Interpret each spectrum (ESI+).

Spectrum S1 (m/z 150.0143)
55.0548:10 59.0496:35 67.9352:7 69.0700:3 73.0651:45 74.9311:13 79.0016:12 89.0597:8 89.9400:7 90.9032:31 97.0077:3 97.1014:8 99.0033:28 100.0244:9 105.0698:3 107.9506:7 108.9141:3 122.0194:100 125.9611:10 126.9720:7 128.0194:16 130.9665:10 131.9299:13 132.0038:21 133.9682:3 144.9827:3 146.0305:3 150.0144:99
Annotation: Precursor loses H2O to 132.0038, CO to 122.0194. Formula: undetermined. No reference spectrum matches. Elutes at 91 s.

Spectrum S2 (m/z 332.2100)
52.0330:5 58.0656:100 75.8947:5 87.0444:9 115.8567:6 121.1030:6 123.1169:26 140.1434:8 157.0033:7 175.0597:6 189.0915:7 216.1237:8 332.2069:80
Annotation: Small ions: 140.1434 C9H18N+, 123.1169 C9H15+, 87.0444 C4H7O2+, 58.0656 C3H8N+. Formula: undetermined. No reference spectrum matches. Elutes at 94 s.

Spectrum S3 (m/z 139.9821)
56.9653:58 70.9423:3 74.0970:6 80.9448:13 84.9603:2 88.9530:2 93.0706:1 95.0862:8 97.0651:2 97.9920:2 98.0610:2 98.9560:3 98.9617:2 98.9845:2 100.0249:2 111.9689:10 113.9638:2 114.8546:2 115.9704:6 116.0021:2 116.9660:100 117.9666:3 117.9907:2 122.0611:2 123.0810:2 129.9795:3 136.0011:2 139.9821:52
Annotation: Reads as inorganic or metal-containing ion. Elutes at 99 s.

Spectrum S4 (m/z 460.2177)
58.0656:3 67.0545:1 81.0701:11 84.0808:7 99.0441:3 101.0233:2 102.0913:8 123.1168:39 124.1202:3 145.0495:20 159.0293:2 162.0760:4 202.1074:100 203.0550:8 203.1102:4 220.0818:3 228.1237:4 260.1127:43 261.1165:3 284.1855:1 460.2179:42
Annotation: Ion formula probably C21H34NO10+. Elutes at 105 s.
Candidates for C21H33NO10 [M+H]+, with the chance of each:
CC1(C)CC(OC(=O)CCC(=O)O)CC(C)(C)N1CCOC(=O)CCC(=O)OCC(=O)O (in silico), p=11%
not listed, p=89%
Peaks:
81.0701 = C6H9+
84.0808 = C5H10N+
102.0913 = C5H12NO+
123.1168 = C9H15+
145.0495 = C6H9O4+
202.1074 = C9H16NO4+
203.0550 = C8H11O6+
228.1237 = C11H18NO4+
260.1127 = C11H18NO6+
460.2179 = C21H34NO10+ (precursor)

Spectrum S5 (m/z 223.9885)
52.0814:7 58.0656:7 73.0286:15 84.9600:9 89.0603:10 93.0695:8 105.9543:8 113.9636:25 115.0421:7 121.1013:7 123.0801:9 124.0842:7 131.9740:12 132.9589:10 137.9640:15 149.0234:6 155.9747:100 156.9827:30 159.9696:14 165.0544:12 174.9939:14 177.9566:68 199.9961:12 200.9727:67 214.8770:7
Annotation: Reads as inorganic or metal-containing ion. Elutes at 92 s.

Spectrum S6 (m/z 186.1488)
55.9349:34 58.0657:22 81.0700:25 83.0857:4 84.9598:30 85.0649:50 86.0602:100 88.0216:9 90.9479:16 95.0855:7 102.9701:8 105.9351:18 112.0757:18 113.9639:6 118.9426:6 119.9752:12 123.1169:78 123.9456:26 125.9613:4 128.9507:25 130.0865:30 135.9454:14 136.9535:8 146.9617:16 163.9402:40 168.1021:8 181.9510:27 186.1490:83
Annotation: [M+H]+ of C10H19NO2, probably 4-hydroxy-2,2,6,6-tetramethylpiperidine-1-carbaldehyde, CC1(C)CC(O)CC(C)(C)N1C=O. Elutes at 100 s.
Candidates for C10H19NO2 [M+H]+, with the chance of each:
4-hydroxy-2,2,6,6-tetramethylpiperidine-1-carbaldehyde, CC1(C)CC(O)CC(C)(C)N1C=O, p=71%
not listed, p=29%
Peaks:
58.0657 = C3H8N+
81.0700 = C6H9+
85.0649 = C5H9O+
86.0602 = C4H8NO+
95.0855 = C7H11+
112.0757 = C6H10NO+
123.1169 = C9H15+
130.0865 = C6H12NO2+
186.1490 = C10H20NO2+ (precursor)

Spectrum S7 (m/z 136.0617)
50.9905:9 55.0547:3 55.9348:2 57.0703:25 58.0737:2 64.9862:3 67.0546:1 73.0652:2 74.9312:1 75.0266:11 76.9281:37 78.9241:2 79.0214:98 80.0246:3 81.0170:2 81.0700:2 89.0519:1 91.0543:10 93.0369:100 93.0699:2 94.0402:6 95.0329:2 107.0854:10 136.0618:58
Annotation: Ion formula probably C5H6N5+. Some main peaks are unassigned, so the spectrum may be mixed. Elutes at 98 s.

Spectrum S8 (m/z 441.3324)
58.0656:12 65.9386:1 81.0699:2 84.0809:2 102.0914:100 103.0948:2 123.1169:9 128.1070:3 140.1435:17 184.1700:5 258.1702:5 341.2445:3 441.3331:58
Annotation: Ion C24H45N2O5+, likely [M+H]+ of C24H44N2O5; structure open. Class: Piperidines. Elutes at 95 s.
Candidates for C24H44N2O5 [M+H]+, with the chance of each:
CC1(C)CC(OC(=O)CCC(=O)OC2CC(C)(C)N(CCO)C(C)(C)C2)CC(C)(C)N1 (in silico), p=16%
not listed, p=84%
Peaks:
58.0656 = C3H8N+
102.0914 = C5H12NO+
123.1169 = C9H15+
140.1435 = C9H18N+
184.1700 = C11H22NO+
258.1702 = C13H24NO4+
441.3331 = C24H45N2O5+ (precursor)

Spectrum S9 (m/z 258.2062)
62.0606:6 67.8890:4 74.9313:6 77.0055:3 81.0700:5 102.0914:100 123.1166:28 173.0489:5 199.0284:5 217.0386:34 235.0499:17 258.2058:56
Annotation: The ion is C14H28NO3+. This scan alone may not settle the call. Elutes at 92 s.
Peaks:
62.0606 = C2H8NO+
81.0700 = C6H9+
102.0914 = C5H12NO+
123.1166 = C9H15+
258.2058 = C14H28NO3+ (precursor)

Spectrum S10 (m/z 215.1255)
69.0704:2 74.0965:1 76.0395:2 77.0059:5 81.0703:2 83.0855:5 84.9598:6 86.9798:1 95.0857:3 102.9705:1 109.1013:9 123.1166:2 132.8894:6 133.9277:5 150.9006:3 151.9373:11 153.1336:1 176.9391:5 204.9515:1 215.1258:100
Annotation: Reads as inorganic or metal-containing ion. This scan alone may not settle the call. Elutes at 98 s.

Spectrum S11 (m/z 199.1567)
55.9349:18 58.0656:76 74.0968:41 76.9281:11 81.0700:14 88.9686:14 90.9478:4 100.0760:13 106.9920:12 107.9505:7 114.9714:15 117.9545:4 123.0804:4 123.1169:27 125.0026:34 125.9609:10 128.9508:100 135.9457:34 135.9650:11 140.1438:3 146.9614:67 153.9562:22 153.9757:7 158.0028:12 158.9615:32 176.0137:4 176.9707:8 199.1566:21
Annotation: Small ions: 123.1169 C9H15+, 100.0760 C5H10NO+, 74.0968 C4H12N+, 58.0656 C3H8N+. Formula: undetermined. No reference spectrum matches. Elutes at 97 s.

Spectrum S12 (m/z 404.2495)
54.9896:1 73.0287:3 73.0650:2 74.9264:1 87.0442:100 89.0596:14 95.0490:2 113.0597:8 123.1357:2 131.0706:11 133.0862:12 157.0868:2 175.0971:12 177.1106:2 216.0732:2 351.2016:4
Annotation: Ion formula probably C16H38NO10+. Another ion of the same compound would help confirm this. Elutes at 104 s.
Peaks:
87.0442 = C4H7O2+
89.0596 = C4H9O2+
113.0597 = C6H9O2+
131.0706 = C6H11O3+
133.0862 = C6H13O3+
175.0971 = C8H15O4+

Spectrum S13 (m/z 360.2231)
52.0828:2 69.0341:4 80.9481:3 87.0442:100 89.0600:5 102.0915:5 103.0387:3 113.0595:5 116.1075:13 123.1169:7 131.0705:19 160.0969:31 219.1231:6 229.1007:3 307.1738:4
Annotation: Ion formula probably C14H34NO9+. Another ion of the same compound would help confirm this. Elutes at 93 s.
Peaks:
69.0341 = C4H5O+
87.0442 = C4H7O2+
89.0600 = C4H9O2+
102.0915 = C5H12NO+
113.0595 = C6H9O2+
116.1075 = C6H14NO+
123.1169 = C9H15+
131.0705 = C6H11O3+
160.0969 = C7H14NO3+

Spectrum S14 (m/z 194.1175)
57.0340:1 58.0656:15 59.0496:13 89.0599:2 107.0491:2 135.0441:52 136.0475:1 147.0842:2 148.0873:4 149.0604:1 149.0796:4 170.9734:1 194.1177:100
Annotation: Ion C11H16NO2+, likely [M]+ of C11H16NO2; structure open. Elutes at 100 s.
Candidates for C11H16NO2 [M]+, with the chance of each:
(4-carboxyphenyl)methyl-trimethylazanium, C[N+](C)(C)Cc1ccc(C(=O)O)cc1, p=57%
(3-carboxyphenyl)methyl-trimethylazanium, C[N+](C)(C)Cc1cccc(C(=O)O)c1, p=6%
not listed, p=37%
Peaks:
58.0656 = C3H8N+
59.0496 = C3H7O+
135.0441 = C8H7O2+
194.1177 = C11H16NO2+ (precursor)

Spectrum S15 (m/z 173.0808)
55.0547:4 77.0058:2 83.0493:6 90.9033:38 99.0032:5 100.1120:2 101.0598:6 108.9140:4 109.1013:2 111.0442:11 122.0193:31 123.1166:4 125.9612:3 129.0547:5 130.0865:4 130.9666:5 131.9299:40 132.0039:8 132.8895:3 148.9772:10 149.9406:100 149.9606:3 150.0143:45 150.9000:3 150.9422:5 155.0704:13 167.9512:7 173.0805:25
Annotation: The ion is C8H13O4+. Possibly formed in the source. Some main peaks are unassigned, so the spectrum may be mixed. Elutes at 102 s.

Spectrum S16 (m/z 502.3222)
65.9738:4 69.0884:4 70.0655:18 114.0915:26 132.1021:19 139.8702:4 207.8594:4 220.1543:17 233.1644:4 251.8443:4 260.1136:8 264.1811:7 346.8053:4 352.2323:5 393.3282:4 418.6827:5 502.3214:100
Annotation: Ion C22H48NO11+, likely [M+H]+ of C22H47NO11; structure open. This scan alone may not settle the call. Elutes at 104 s.
Candidates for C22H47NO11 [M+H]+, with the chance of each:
OCCOCCOCCOCCOCCNCCOCCOCCOCCOCCOCCO, p=7%
OCCOCCOCCOCCNCCOCCOCCOCCOCCOCCOCCO, p=5%
OCCOCCOCCOCCOCCN(CCO)CCOCCOCCOCCOCCO (in silico), p=3%
not listed, p=85%
Peaks:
70.0655 = C4H8N+
114.0915 = C6H12NO+
132.1021 = C6H14NO2+
220.1543 = C10H22NO4+
260.1136 = C11H18NO6+
264.1811 = C12H26NO5+
352.2323 = C16H34NO7+
502.3214 = C22H48NO11+ (precursor)

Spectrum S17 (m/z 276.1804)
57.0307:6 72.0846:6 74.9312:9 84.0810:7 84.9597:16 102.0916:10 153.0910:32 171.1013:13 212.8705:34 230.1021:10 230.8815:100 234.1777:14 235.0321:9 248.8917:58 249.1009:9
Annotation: The ion is C13H26NO5+. This scan alone may not settle the call. Some main peaks are unassigned, so the spectrum may be mixed. Elutes at 99 s.

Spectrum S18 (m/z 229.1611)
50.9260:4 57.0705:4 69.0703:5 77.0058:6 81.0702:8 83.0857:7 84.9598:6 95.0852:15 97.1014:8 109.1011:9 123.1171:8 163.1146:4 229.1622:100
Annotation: Ion C13H25OS+, likely [M+H]+ of C13H24OS; structure open. Elutes at 92 s.
Peaks:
57.0705 = C4H9+
69.0703 = C5H9+
77.0058 = C2H5OS+
81.0702 = C6H9+
83.0857 = C6H11+
95.0852 = C7H11+
97.1014 = C7H13+
109.1011 = C8H13+
123.1171 = C9H15+
163.1146 = C8H19OS+
229.1622 = C13H25OS+ (precursor)

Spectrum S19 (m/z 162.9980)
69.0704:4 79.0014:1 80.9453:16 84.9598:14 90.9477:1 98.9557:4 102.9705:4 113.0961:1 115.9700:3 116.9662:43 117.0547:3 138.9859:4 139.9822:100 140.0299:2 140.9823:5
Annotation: Reads as inorganic or metal-containing ion. Elutes at 97 s.

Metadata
Source given for the study: environmental samples
Instrument: Q Exactive
Preparation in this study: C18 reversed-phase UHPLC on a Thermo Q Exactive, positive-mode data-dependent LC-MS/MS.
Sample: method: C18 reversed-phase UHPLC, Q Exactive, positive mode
Data set: EMP 500 Metabolomics
Keywords: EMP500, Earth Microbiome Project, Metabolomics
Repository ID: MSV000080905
